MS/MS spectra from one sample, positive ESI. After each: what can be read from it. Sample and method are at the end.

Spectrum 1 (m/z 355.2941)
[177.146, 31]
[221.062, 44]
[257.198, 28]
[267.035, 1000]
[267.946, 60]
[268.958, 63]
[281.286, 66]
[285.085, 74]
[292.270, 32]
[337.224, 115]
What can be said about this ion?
Composition C20H39N2O3+; not identified further. Another ion of the same compound would help confirm this. Some main peaks are unassigned, so the spectrum may be mixed. Eluted at 7.9 min.

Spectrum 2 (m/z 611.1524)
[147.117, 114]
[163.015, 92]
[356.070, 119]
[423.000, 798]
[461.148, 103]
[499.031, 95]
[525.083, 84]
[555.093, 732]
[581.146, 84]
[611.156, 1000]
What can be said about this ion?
Mass differences fit CH2O to 581.146, C4H8 to 555.093. Low-mass fragments fit 147.117 C11H15+. Eluted at 8.1 min.

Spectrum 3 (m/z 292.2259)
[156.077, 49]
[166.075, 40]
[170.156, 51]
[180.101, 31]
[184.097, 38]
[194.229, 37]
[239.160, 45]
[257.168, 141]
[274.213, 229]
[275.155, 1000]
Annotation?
Composition C18H30NO2+; not identified further. A better scan would help confirm this. Some main peaks are unassigned, so the spectrum may be mixed. Eluted at 8.2 min.

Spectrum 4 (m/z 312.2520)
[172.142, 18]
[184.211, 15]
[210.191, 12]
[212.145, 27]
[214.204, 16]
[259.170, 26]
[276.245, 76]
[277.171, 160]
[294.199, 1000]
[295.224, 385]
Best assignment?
Composition C18H34NO3+; not identified further. Another ion of the same compound would help confirm this. Some main peaks are unassigned, so the spectrum may be mixed. Eluted at 8.2 min.

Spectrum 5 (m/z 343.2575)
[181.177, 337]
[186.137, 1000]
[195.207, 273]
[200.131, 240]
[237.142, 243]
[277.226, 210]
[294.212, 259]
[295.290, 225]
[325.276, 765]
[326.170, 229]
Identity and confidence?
Tentative composition C18H35N2O4+. Some main peaks are unassigned, so the spectrum may be mixed. Eluted at 8.4 min.

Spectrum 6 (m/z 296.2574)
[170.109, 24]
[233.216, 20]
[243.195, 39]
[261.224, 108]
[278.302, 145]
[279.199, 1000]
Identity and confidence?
Tentative composition C18H34NO2+. Some main peaks are unassigned, so the spectrum may be mixed. Eluted at 8.4 min.

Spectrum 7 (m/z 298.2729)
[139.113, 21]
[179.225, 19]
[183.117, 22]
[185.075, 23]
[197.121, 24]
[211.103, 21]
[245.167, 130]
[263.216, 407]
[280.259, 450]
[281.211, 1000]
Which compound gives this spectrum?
Tentative composition C18H36NO2+. Some main peaks are unassigned, so the spectrum may be mixed. Eluted at 8.6 min.

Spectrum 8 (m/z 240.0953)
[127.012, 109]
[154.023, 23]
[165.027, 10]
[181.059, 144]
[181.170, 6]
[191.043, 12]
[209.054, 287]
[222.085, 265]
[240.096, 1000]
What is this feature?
Tentative composition C13H17ClNO+. What was isolated is the M+2 isotope of that ion. Eluted at 8.6 min.

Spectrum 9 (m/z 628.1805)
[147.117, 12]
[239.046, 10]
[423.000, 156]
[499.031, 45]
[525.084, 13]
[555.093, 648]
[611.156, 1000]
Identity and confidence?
Mass differences fit NH3 to 611.156. Tentative formulas, best first: C22H34N3O18+ (score 0.64, explains 100%); C25H35NNaO16+ (score 0.15, explains 100%); C34H30NO11+ (score 0.13, explains 96%). Assuming C22H34N3O18+: fragment formulas: 611.156 C22H31N2O18+, 555.093 C18H23N2O18+, 499.031 C14H15N2O18+, 423.000 C8H11N2O18+. Eluted at 8.7 min.

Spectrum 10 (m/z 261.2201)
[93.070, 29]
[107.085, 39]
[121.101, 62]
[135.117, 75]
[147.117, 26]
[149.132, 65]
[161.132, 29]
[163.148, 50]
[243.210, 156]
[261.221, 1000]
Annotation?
A weak lead: FA 18:3, C18H30O2, [M+H-H2O]+. (p = 0.53). Eluted at 8.7 min.
Peak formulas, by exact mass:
  261.221 C18H29O+ (precursor)
  243.210 C18H27+ loss of H2O
  163.148 C12H19+ loss of C6H10O
  161.132 C12H17+ loss of C6H12O
  149.132 C11H17+ loss of C7H12O
  147.117 C11H15+ loss of C7H14O
  135.117 C10H15+ loss of C8H14O
  121.101 C9H13+ loss of C9H16O
  107.085 C8H11+ loss of C10H18O
  93.070 C7H9+ loss of C11H20O

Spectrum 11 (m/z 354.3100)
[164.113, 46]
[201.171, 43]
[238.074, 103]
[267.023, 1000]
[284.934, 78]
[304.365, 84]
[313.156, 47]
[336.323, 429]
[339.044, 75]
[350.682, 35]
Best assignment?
Reads as siloxane background ion. A better scan would help confirm this. (p = 0.93). Eluted at 8.7 min.

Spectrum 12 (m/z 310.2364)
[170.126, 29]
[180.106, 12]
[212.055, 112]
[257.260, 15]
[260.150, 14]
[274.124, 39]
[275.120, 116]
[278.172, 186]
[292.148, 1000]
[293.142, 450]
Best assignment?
Tentative composition C18H32NO3+. Some main peaks are unassigned, so the spectrum may be mixed. Eluted at 8.8 min.

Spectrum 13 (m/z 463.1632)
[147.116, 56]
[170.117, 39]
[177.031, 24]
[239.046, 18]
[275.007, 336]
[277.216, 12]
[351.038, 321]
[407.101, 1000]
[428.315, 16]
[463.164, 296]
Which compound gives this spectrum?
Mass differences fit C4H8 to 407.101. Low-mass fragments fit 147.116 C11H15+. Tentative formulas, best first: C21H27N4O6S+ (score 0.23, explains 91%). Eluted at 8.9 min.

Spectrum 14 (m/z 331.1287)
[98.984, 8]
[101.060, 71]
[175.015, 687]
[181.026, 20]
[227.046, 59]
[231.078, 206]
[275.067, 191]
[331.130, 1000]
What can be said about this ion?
Tentative composition C15H24O6P+. (p = 0.50). Eluted at 8.9 min.
Ranked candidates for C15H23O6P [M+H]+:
  CCCCOP(=O)(OCC1(CO)COC1)Oc1ccccc1 (in silico) (0.15)
  other (0.85)
Peak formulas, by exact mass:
  331.130 C15H24O6P+ (precursor)
  275.067 C11H16O6P+ loss of C4H8
  231.078 C10H16O4P+ loss of C5H8O2
  227.046 C10H12O4P+ loss of C5H12O2
  175.015 C6H8O4P+ loss of C9H16O2
  101.060 C5H9O2+

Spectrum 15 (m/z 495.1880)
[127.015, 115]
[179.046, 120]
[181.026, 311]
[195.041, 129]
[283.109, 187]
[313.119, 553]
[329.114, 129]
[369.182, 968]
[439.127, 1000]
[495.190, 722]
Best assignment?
Mass differences fit C4H8 to 439.127. Tentative formulas, best first: C21H37O9P2+ (score 0.62, explains 100%). The first would be C21H36O9P2 as [M+H]+. Assuming C21H37O9P2+: peaks explained: 439.127 C17H29O9P2+, 369.182 C19H30O5P+, 329.114 C15H22O6P+, 313.119 C15H22O5P+, 283.109 C14H20O4P+, 195.041 C6H12O5P+, 181.026 C5H10O5P+, 179.046 C6H12O4P+, 127.015 C2H8O4P+. Eluted at 9.0 min.

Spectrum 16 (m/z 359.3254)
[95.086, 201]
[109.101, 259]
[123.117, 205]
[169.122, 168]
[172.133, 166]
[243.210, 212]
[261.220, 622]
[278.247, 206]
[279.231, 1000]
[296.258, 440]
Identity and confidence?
Low-mass fragments fit 172.133 C9H18NO2+, 123.117 C9H15+, 109.101 C8H13+, 95.086 C7H11+. Tentative formulas, best first: C20H43N2O3+ (score 0.14, explains 61%). Eluted at 9.1 min.

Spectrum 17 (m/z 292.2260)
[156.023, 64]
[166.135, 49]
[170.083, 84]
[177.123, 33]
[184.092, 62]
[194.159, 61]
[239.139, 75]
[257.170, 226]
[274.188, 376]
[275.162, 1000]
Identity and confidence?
Tentative composition C18H30NO2+. Some main peaks are unassigned, so the spectrum may be mixed. Eluted at 9.2 min.

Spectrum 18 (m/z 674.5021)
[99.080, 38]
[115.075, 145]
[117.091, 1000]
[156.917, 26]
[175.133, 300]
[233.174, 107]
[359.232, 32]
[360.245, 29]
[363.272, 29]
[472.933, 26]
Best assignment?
[M+NH4]+ of C33H68O12; best candidate, uncertain: PPG (11), CC(O)COC(C)COC(C)COC(C)COC(C)COC(C)COC(C)COC(C)COC(C)COC(C)COC(C)CO. (p = 0.69). Eluted at 9.3 min.
Ranked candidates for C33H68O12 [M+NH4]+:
  PPG (11), CC(O)COC(C)COC(C)COC(C)COC(C)COC(C)COC(C)COC(C)COC(C)COC(C)COC(C)CO (0.69)
  other (0.31)
Peak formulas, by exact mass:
  233.174 C12H25O4+
  175.133 C9H19O3+
  117.091 C6H13O2+
  115.075 C6H11O2+

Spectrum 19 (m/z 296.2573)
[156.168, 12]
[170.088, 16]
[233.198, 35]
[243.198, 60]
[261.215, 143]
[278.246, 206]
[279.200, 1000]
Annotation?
Composition C18H34NO2+; not identified further. A better scan would help confirm this. Some main peaks are unassigned, so the spectrum may be mixed. Eluted at 9.5 min.

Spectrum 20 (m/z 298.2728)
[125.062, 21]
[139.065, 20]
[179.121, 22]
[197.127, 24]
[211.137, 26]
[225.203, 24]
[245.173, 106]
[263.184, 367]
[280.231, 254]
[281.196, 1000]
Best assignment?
Composition C18H36NO2+; not identified further. A better scan would help confirm this. Some main peaks are unassigned, so the spectrum may be mixed. Eluted at 9.6 min.

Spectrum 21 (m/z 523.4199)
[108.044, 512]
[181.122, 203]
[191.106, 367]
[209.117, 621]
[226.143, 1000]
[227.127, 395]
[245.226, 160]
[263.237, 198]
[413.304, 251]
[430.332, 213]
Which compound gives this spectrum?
Low-mass fragments fit 108.044 C6H6NO+. Tentative formulas, best first: C29H55N4O4+ (score 0.10, explains 88%). Eluted at 9.7 min.

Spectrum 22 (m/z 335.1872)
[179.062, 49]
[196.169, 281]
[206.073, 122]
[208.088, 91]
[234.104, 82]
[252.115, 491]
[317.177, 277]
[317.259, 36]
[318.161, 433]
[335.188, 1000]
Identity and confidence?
Likely formula C19H27ClN2O ([M+H]+, ion C19H28ClN2O+). (p = 0.88). Eluted at 9.8 min.
Peak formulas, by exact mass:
  335.188 C19H28ClN2O+ (precursor)
  318.161 C19H25ClNO+ loss of NH3
  317.177 C19H26ClN2+ loss of H2O
  252.115 C14H19ClNO+ loss of C5H9N
  234.104 C14H17ClN+ loss of C5H11NO
  208.088 C12H15ClN+ loss of C7H13NO
  206.073 C12H13ClN+ loss of C7H15NO
  196.169 C12H22NO+ loss of C7H6ClN
  179.062 C11H12Cl+ loss of C8H16N2O

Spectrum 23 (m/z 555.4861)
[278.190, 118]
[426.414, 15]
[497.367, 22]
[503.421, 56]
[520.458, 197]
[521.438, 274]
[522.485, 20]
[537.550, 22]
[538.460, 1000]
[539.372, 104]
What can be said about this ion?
[M+H]+ of C36H62N2O2; a weak lead is N-[2-(5-hydroxy-1H-indol-3-yl)ethyl]hexacosanamide, CCCCCCCCCCCCCCCCCCCCCCCCCC(=O)NCCc1c[nH]c2ccc(O)cc12 or something close to it. A better scan would help confirm this. (p = 0.50). Eluted at 10.1 min.
Ranked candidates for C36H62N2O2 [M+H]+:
  N-[2-(5-hydroxy-1H-indol-3-yl)ethyl]hexacosanamide, CCCCCCCCCCCCCCCCCCCCCCCCCC(=O)NCCc1c[nH]c2ccc(O)cc12 (0.31)
  other (0.69)
Peak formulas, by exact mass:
  538.460 C36H60NO2+ loss of NH3
  278.190 C20H24N+

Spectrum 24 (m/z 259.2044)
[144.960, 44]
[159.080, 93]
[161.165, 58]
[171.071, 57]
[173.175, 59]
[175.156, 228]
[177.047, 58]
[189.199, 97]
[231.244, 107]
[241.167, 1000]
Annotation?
Tentative composition C18H27O+. Another ion of the same compound would help confirm this. Some main peaks are unassigned, so the spectrum may be mixed. Eluted at 10.3 min.

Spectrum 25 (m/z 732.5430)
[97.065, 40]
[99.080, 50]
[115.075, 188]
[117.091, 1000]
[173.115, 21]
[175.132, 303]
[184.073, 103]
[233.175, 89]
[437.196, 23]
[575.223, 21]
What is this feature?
Likely PPG (12), CC(O)COC(C)COC(C)COC(C)COC(C)COC(C)COC(C)COC(C)COC(C)COC(C)COC(C)COC(C)CO (C36H74O13, [M+NH4]+). (p = 0.87). Eluted at 10.3 min.
Ranked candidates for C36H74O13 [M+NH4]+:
  PPG (12), CC(O)COC(C)COC(C)COC(C)COC(C)COC(C)COC(C)COC(C)COC(C)COC(C)COC(C)COC(C)CO (0.87)
  other (0.13)
Peak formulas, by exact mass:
  233.175 C12H25O4+
  184.073 C9H12O4+•
  175.132 C9H19O3+
  117.091 C6H13O2+
  115.075 C6H11O2+
  99.080 C6H11O+
  97.065 C6H9O+

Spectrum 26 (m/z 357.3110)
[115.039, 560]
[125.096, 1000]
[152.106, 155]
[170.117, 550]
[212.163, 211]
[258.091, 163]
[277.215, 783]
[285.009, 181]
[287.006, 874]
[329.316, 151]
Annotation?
Low-mass fragments fit 170.117 C9H16NO2+, 125.096 C8H13O+, 115.039 C5H7O3+. Eluted at 10.4 min.

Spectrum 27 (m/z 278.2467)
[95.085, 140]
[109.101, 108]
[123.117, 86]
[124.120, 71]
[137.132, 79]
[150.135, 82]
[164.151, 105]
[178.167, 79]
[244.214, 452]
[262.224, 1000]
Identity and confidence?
Composition C18H32NO+; not identified further. A better scan would help confirm this. Some main peaks are unassigned, so the spectrum may be mixed. Eluted at 10.4 min.

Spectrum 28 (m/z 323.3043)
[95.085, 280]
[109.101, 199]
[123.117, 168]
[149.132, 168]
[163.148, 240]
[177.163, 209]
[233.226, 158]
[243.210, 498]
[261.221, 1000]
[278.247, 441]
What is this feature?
Mass differences fit C2H7N to 278.247. Low-mass fragments fit 163.148 C12H19+, 149.132 C11H17+, 123.117 C9H15+, 109.101 C8H13+, 95.085 C7H11+. Tentative formulas, best first: C20H39N2O+ (score 0.20, explains 74%). Eluted at 10.4 min.

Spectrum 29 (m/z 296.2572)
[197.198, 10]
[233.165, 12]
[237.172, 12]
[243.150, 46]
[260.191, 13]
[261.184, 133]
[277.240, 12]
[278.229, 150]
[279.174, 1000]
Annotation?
Composition C18H34NO2+; not identified further. A better scan would help confirm this. Some main peaks are unassigned, so the spectrum may be mixed. Eluted at 10.5 min.

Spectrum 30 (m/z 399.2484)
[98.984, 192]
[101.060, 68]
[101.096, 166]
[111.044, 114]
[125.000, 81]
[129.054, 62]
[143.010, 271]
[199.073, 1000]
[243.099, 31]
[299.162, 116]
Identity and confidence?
Likely Tri(butoxyethyl)phosphate, CCCCOCCOP(=O)(OCCOCCCC)OCCOCCCC or a close isomer (C18H39O7P, [M+H]+). Class: Organic phosphoric acids and derivatives. (p = 0.89). Eluted at 10.6 min.
Ranked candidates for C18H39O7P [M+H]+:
  Tri(butoxyethyl)phosphate, CCCCOCCOP(=O)(OCCOCCCC)OCCOCCCC (0.45)
  other (0.55)
Peak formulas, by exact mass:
  299.162 C12H28O6P+ loss of C6H12O
  199.073 C6H16O5P+
  143.010 C2H8O5P+
  129.054 C6H9O3+
  125.000 C2H6O4P+
  111.044 C6H7O2+
  101.096 C6H13O+
  101.060 C5H9O2+
  98.984 H4O4P+

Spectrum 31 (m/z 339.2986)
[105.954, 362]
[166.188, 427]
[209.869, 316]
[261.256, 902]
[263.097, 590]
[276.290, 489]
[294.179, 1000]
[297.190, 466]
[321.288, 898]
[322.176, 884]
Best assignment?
Tentative composition C20H39N2O2+. A better scan would help confirm this. Some main peaks are unassigned, so the spectrum may be mixed. Eluted at 10.7 min.

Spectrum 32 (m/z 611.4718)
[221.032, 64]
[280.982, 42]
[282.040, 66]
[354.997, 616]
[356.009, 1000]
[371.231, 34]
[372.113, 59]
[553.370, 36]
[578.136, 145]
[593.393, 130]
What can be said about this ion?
Reads as siloxane background ion. A better scan would help confirm this. (p = 0.93). Eluted at 10.7 min.

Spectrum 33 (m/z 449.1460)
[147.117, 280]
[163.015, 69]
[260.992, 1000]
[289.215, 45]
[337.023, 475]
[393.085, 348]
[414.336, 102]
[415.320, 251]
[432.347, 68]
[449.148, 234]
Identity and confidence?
Mass differences fit C4H8 to 393.085. Low-mass fragments fit 147.117 C11H15+. Eluted at 10.7 min.

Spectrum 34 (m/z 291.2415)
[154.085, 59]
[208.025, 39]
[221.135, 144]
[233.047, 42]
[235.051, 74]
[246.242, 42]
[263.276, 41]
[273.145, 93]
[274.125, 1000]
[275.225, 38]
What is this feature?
Composition C18H31N2O+; not identified further. A better scan would help confirm this. Some main peaks are unassigned, so the spectrum may be mixed. Eluted at 10.8 min.

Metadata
Organism: Mus musculus
Mass spectrometer: LTQ Orbitrap Velos
Sample metadata: treatment: mock (PBS); strain: C57BL/6J; method: LC-MS/MS lipidomics, positive mode, C18 150 mm; extract: MPLEx chloroform/methanol, lipid phase; time: 6 days; material: brain cortex
Project: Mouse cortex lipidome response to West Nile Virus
